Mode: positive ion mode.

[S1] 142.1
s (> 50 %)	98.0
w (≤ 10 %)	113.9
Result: Tentative composition C6H12N3O+. A better scan would help confirm this. It comes off at 15.0 min. Collision energy 35.

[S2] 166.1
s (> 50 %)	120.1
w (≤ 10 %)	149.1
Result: Composition C9H12NO2+; not identified further. A better scan would help confirm this. It comes off at 15.0 min. Collision energy 35.

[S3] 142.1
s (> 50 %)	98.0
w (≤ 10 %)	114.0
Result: Tentative composition C6H12N3O+. A better scan would help confirm this. The spectrum may be mixed. It comes off at 15.0 min. Collision energy 35.

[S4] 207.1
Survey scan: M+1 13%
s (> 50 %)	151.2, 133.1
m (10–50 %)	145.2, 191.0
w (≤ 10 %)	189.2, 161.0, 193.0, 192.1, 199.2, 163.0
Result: Tentative composition C11H15N2O2+. This ion alone may not settle the call. It comes off at 15.0 min. Collision energy 35.

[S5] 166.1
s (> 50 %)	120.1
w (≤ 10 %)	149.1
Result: Tentative composition C9H12NO2+. A better scan would help confirm this. The spectrum may be mixed. It comes off at 15.0 min. Collision energy 35.

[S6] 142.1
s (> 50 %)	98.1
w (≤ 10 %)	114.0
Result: Tentative composition C6H12N3O+. A better scan would help confirm this. It comes off at 15.1 min. Collision energy 35.

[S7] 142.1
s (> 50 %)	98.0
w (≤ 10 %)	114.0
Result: Tentative composition C6H12N3O+. A better scan would help confirm this. It comes off at 15.1 min. Collision energy 35.

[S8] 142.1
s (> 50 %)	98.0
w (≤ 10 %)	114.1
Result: Composition C6H12N3O+; not identified further. A better scan would help confirm this. It comes off at 15.4 min. Collision energy 35.

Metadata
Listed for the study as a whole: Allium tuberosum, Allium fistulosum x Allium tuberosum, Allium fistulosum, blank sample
Instrument: LTQ-FT (Thermo Fisher Scientific)
Run details: tissue: leaf; cultivar: Nissatonegi; organism: Allium fistulosum
Study: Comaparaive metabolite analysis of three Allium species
